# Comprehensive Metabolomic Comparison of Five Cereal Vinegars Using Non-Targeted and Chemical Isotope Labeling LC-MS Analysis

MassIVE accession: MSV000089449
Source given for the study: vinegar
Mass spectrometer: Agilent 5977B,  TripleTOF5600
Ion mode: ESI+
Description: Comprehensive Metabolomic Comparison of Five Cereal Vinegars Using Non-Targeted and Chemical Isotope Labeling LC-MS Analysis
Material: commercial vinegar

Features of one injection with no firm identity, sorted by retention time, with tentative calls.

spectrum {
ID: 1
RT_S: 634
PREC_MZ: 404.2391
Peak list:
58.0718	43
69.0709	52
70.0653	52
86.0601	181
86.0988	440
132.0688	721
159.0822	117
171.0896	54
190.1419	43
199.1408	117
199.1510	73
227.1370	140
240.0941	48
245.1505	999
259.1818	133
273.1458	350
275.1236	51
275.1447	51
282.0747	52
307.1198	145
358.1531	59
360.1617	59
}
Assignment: By mass alone: 86.0601 C4H8NO+, 70.0653 C4H8N+, 69.0709 C5H9+.

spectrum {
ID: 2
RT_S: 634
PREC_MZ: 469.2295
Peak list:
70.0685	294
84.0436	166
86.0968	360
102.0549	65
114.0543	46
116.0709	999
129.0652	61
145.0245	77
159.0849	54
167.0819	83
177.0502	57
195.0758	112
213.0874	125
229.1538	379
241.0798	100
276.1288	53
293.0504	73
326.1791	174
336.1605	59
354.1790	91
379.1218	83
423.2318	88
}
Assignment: Ion C21H33N4O8+, likely [M+H]+ of C21H32N4O8; structure open. Confidence 0.73.
Peak formulas, by exact mass: 229.1538: C11H21N2O3+; 213.0874: C9H13N2O4+; 195.0758: C9H11N2O3+; 177.0502: C5H9N2O5+; 167.0819: C8H11N2O2+; 145.0245: C4H5N2O4+; 129.0652: C5H9N2O2+; 116.0709: C5H10NO2+; 114.0543: C5H8NO2+; 102.0549: C4H8NO2+; 86.0968: C5H12N+; 84.0436: C4H6NO+
Chance of each structure for C21H34N4O9 [M+H-H2O]+: CCC(C)C(NC(=O)C(CCC(=O)O)NC(=O)C(N)CCC(=O)O)C(=O)N1CCCC1C(=O)O (in silico), p=0.14; none of these, p=0.86

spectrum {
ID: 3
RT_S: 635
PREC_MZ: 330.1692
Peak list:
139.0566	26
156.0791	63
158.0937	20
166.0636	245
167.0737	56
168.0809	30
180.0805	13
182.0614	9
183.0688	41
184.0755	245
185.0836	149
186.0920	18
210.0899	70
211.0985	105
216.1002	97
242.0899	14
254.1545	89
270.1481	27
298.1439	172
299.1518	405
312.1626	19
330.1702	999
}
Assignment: Losses from the precursor: CH4O to 298.1439. Formula candidates: C19H24NO4+ (87% of fragment height). Assuming C19H24NO4+: fragments: 298.1439 C18H20NO3+, 270.1481 C17H20NO2+, 254.1545 C17H20NO+, 210.0899 C14H12NO+, 186.0920 C12H12NO+, 184.0755 C12H10NO+, 168.0809 C12H10N+.

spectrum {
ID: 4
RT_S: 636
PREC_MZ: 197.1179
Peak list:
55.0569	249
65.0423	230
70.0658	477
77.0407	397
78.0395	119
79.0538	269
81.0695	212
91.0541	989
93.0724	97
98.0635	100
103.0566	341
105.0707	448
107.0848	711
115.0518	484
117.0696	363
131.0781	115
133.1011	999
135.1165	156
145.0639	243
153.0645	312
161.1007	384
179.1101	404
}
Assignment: Losses from the precursor: CH2O2 + H2O to 133.1011. By mass alone: 135.1165 C10H15+, 133.1011 C10H13+, 105.0707 C8H9+, 91.0541 C7H7+, 81.0695 C6H9+, 79.0538 C6H7+.

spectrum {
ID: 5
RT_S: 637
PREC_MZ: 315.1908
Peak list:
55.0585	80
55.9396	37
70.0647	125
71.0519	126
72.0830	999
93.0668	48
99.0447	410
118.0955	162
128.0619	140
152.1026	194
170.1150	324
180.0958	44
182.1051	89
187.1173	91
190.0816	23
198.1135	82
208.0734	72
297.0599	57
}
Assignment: Ion C15H27N2O5+, likely [M+H]+ of C15H26N2O5; structure open. Much of the strong signal is not assigned to this ion.

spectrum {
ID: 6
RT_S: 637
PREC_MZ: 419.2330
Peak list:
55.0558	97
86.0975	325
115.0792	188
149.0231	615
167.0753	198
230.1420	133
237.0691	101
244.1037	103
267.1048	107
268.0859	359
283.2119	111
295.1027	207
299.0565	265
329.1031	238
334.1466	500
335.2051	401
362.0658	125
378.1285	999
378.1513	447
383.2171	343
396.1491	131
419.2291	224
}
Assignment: By mass alone: 86.0975 C5H12N+.

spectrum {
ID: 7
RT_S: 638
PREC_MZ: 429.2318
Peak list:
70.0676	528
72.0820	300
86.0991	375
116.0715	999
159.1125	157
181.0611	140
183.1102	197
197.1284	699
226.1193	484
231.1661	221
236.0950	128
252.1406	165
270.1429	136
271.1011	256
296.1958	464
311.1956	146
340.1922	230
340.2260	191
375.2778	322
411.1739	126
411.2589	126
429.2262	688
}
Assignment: By mass alone: 116.0715 C5H10NO2+, 72.0820 C4H10N+.

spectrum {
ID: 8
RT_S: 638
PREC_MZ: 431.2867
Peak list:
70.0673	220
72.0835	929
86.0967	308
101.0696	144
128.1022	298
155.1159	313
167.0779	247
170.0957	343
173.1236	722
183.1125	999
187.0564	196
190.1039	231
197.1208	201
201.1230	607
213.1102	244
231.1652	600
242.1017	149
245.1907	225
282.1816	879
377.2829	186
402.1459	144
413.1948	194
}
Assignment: Ion formula probably C20H39N4O6+.

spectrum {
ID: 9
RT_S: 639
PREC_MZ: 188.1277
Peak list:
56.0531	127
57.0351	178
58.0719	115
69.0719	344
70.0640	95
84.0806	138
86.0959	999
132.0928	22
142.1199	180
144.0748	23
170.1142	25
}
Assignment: Ion C9H18NO3+, likely [M+H]+ of C9H17NO3; structure open. Confidence 0.87.
Peak formulas, by exact mass: 86.0959: C5H12N+; 84.0806: C5H10N+; 70.0640: C4H8N+

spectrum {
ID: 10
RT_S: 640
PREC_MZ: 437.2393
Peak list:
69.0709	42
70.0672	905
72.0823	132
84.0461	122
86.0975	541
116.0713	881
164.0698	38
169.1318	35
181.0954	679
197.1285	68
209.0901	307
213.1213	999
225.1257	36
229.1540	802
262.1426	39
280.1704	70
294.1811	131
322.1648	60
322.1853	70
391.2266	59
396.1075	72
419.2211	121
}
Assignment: Ion C21H33N4O6+, likely [M+H]+ of C21H32N4O6; structure open. Confidence 0.98.
Peak formulas, by exact mass: 322.1648: C17H24NO5+; 294.1811: C15H24N3O3+; 280.1704: C19H22NO+; 229.1540: C11H21N2O3+; 197.1285: C10H17N2O2+; 116.0713: C5H10NO2+; 86.0975: C5H12N+; 69.0709: C5H9+

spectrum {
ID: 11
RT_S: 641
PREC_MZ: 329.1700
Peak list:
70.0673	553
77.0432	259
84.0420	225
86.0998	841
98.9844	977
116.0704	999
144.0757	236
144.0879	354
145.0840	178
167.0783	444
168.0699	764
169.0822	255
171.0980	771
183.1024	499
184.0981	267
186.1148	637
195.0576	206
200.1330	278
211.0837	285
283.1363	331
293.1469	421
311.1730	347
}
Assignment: By mass alone: 144.0757 C5H10N3O2+, 116.0704 C5H10NO2+.

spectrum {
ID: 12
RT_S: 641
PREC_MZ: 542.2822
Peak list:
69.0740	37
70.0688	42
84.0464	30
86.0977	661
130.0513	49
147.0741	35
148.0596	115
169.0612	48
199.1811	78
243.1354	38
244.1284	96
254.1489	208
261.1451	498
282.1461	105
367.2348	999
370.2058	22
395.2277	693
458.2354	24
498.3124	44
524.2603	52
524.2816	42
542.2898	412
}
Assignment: Ion C24H40N5O9+, likely [M+H]+ of C24H39N5O9; structure open. Confidence 0.77.
Peak formulas, by exact mass: 261.1451: C11H21N2O5+; 254.1489: C12H20N3O3+; 244.1284: C10H18N3O4+; 199.1811: C11H23N2O+; 169.0612: C7H9N2O3+; 148.0596: C5H10NO4+

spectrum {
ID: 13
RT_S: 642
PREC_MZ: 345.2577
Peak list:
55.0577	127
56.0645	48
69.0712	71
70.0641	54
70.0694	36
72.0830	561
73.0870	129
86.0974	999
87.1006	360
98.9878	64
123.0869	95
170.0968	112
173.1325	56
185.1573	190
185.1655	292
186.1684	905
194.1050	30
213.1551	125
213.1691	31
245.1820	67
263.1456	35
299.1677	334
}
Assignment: By mass alone: 173.1325 C13H17+, 86.0974 C5H12N+, 70.0641 C4H8N+.

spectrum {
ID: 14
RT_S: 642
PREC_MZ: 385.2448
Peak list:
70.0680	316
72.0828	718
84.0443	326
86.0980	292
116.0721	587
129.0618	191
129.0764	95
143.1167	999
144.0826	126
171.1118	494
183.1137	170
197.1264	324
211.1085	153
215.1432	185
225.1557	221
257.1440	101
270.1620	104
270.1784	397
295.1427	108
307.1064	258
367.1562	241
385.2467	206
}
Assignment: Ion formula probably C18H33N4O5+. A better scan would help confirm this.

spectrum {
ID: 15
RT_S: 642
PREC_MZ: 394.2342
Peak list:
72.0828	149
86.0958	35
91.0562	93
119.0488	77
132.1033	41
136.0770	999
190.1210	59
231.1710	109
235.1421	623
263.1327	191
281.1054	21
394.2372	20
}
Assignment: The ion is C20H32N3O5+. A better scan would help confirm this.

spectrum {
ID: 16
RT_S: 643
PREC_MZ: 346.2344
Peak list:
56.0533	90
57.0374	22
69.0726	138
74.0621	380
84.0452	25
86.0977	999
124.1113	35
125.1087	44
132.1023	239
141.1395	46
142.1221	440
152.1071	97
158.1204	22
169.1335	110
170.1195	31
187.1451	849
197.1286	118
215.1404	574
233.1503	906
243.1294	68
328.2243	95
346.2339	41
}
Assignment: Tentatively Thr-Leu-Ile, CCC(C)C(NC(=O)C(CC(C)C)NC(=O)C(N)C(C)O)C(=O)O or a related isomer (C16H31N3O5, [M+H]+). Confidence 0.52.
Peak formulas, by exact mass: 346.2339: C16H32N3O5+ precursor; 328.2243: C16H30N3O4+ (H2O lost); 233.1503: C10H21N2O4+; 215.1404: C10H19N2O3+; 197.1286: C10H17N2O2+; 187.1451: C9H19N2O2+; 169.1335: C9H17N2O+; 152.1071: C9H14NO+; 142.1221: C8H16NO+; 141.1395: C8H17N2+; 132.1023: C6H14NO2+; 86.0977: C5H12N+
Chance of each structure for C16H31N3O5 [M+H]+: Thr-Ile-Ile, CCC(C)C(NC(=O)C(NC(=O)C(N)C(C)O)C(C)CC)C(=O)O, p=0.13; Thr-Ile-Leu, CCC(C)C(NC(=O)C(N)C(C)O)C(=O)NC(CC(C)C)C(=O)O, p=0.07; Thr-Leu-Ile, CCC(C)C(NC(=O)C(CC(C)C)NC(=O)C(N)C(C)O)C(=O)O, p=0.05; none of these, p=0.75

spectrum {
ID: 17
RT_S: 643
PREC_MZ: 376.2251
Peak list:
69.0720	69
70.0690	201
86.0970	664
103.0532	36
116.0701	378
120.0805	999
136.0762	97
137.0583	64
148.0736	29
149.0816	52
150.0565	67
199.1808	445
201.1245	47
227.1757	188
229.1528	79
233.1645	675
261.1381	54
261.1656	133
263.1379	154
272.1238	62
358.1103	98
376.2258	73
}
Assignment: Tentatively Leu-Phe-Pro, CC(C)CC(N)C(=O)NC(Cc1ccccc1)C(=O)N1CCCC1C(=O)O or a related isomer (C20H29N3O4, [M+H]+). Confidence 0.52.
Peak formulas, by exact mass: 376.2258: C20H30N3O4+ precursor; 263.1379: C14H19N2O3+; 261.1381: C18H17N2+; 233.1645: C14H21N2O+; 227.1757: C12H23N2O2+; 201.1245: C9H17N2O3+; 199.1808: C11H23N2O+; 149.0816: C6H13O4+; 136.0762: C8H10NO+; 120.0805: C8H10N+; 116.0701: C5H10NO2+; 86.0970: C5H12N+
Chance of each structure for C20H29N3O4 [M+H]+: Leu-Phe-Pro, CC(C)CC(N)C(=O)NC(Cc1ccccc1)C(=O)N1CCCC1C(=O)O, p=0.22; Ile-Phe-Pro, CCC(C)C(N)C(=O)NC(Cc1ccccc1)C(=O)N1CCCC1C(=O)O, p=0.09; Phe-Leu-Pro, CC(C)CC(NC(=O)C(N)Cc1ccccc1)C(=O)N1CCCC1C(=O)O, p=0.04; Phe-Ile-Pro, CCC(C)C(NC(=O)C(N)Cc1ccccc1)C(=O)N1CCCC1C(=O)O, p=0.04; none of these, p=0.61

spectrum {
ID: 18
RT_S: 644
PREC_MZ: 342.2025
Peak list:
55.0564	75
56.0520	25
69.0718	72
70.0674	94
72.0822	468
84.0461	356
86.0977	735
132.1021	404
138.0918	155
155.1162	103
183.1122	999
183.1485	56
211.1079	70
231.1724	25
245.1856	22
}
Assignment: Ion formula probably C16H28N3O5+. This spectrum alone may not be enough to confirm it.

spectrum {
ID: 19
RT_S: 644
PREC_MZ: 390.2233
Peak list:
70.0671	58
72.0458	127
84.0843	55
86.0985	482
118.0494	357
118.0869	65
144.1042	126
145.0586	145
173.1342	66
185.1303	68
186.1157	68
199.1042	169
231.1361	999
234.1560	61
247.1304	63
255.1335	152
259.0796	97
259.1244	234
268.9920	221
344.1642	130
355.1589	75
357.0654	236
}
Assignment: The ion is C17H32N3O7+. A better scan would help confirm this.

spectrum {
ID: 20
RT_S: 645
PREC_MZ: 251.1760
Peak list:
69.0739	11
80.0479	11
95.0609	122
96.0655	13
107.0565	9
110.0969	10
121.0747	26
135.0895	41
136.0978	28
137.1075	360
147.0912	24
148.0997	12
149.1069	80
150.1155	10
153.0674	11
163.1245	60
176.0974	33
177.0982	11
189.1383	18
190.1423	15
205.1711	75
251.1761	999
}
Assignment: Ion C14H23N2O2+, likely [M+H]+ of C14H22N2O2; structure open. Confidence 0.87.
Peak formulas, by exact mass: 251.1761: C14H23N2O2+ precursor; 205.1711: C13H21N2+ (CH2O2 lost); 189.1383: C12H17N2+ (C2H6O2 lost); 149.1069: C9H13N2+; 147.0912: C9H11N2+; 137.1075: C8H13N2+; 95.0609: C5H7N2+

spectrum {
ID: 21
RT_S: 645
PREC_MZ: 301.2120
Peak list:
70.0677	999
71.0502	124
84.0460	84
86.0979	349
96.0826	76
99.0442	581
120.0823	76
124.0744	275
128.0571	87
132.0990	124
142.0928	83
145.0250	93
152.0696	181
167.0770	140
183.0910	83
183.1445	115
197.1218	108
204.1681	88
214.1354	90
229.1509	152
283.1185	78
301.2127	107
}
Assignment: The ion is C15H29N2O4+. A better scan would help confirm this.

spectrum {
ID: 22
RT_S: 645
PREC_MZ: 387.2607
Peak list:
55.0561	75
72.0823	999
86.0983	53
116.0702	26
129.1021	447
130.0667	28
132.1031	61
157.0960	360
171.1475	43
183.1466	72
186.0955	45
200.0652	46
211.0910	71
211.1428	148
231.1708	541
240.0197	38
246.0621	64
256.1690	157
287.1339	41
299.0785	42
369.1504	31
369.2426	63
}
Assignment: Ion C18H35N4O5+, likely [M+H]+ of C18H34N4O5; structure open. A better scan would help confirm this. Confidence 0.86.
Peak formulas, by exact mass: 287.1339: C11H19N4O5+; 256.1690: C17H22NO+; 231.1708: C11H23N2O3+; 211.1428: C11H19N2O2+; 200.0652: C7H10N3O4+; 157.0960: C7H13N2O2+; 132.1031: C6H14NO2+; 129.1021: C6H13N2O+
